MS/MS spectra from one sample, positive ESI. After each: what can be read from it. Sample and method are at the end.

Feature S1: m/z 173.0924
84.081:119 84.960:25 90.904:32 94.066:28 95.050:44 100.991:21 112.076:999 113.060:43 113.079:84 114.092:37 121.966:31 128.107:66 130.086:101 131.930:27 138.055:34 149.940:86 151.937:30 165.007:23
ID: Ion C7H13N2O3+, likely [M+H]+ of C7H12N2O3; structure open. Estimated probability 0.87. RT = 0.5 min.
Fragment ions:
  84.081 = C5H10N+ (loss of C2H3NO3)
  95.050 = C6H7O+ (loss of CH6N2O2)
  112.076 = C6H10NO+ (loss of CH3NO2)
  113.060 = C6H9O2+ (loss of CH4N2O)
  130.086 = C6H12NO2+ (loss of HNCO)

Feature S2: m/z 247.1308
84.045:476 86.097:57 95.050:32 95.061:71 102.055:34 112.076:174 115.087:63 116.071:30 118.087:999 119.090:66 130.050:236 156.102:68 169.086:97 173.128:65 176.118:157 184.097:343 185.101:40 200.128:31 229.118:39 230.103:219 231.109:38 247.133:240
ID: Tentative composition C13H20NaO3+. Another ion of the same compound would help confirm this. Some main peaks are unassigned, so the spectrum may be mixed. RT = 0.5 min

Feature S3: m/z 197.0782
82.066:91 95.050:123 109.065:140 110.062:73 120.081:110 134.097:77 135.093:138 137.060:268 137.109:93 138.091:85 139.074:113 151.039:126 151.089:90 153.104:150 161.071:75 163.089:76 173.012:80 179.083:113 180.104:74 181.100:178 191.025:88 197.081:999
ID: By mass alone: 120.081 C8H10N+. Often a marker: 120.081 (phenylalanine immonium); isomers are possible. RT = 0.5 min

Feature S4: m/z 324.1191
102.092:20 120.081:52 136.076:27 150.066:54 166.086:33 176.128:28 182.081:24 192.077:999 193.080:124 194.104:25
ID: Mass differences fit C5H8O4 to 192.077. Tentative formulas, best first: C14H18N3O6+ (84% of fragment height). If right, neutral C14H17N3O6, [M+H]+. Assuming C14H18N3O6+: fragment formulas: 192.077 C9H10N3O2+, 150.066 C7H8N3O+, 120.081 C8H10N+. RT = 0.6 min

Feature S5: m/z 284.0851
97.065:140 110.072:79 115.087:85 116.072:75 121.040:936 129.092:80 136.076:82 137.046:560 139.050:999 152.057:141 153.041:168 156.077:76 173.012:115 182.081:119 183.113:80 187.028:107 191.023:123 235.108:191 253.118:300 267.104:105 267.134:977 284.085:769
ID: Ion C9H15N3NaO6+, likely [M+Na]+ of C9H15N3O6; structure open. Another ion of the same compound would help confirm this. Estimated probability 0.72. RT = 0.6 min.
Fragment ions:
  97.065 = C6H9O+
  110.072 = C5H8N3+
  115.087 = C5H11N2O+
  121.040 = C6H5N2O+
  129.092 = C7H13O2+
  136.076 = C8H10NO+
  139.050 = C6H7N2O2+
  156.077 = C6H10N3O2+
  284.085 = C9H15N3NaO6+ (precursor)

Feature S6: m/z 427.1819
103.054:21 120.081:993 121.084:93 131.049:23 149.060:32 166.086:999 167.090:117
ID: By mass alone: 120.081 C8H10N+. Often a marker: 120.081 (phenylalanine immonium); isomers are possible. Tentative formulas, best first: C18H27N4O8+ (100% of fragment height). RT = 0.6 min

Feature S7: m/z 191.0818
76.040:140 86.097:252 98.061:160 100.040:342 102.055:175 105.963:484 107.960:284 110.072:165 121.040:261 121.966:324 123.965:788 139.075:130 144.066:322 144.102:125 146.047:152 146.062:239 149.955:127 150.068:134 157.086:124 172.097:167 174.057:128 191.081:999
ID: Mass differences fit CH3NO to 146.062. By mass alone: 146.047 C6H4N5+, 110.072 C5H8N3+, 98.061 C5H8NO+. Often a marker: 110.072 (histidine immonium); isomers are possible. RT = 0.6 min

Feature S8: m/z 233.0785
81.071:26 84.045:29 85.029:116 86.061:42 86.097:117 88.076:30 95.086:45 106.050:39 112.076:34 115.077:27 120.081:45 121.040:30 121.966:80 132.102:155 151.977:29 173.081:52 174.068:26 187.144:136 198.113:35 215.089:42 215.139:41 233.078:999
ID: By mass alone: 112.076 C6H10NO+, 106.050 C3H8NO3+, 95.086 C7H11+, 88.076 C4H10NO+, 86.097 C5H12N+, 86.061 C4H8NO+, 85.029 C4H5O2+, 84.045 C4H6NO+. Often a marker: 86.097 (leucine or isoleucine immonium), 84.045 (glutamate or glutamine fragment); isomers are possible. RT = 0.6 min

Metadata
Listed for the study as a whole: Homo sapiens, environmental samples
Instrument: Orbitrap (Q-Exactive)
Study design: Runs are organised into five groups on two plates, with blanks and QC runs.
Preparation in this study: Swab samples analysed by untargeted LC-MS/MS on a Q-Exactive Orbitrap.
Material: swab
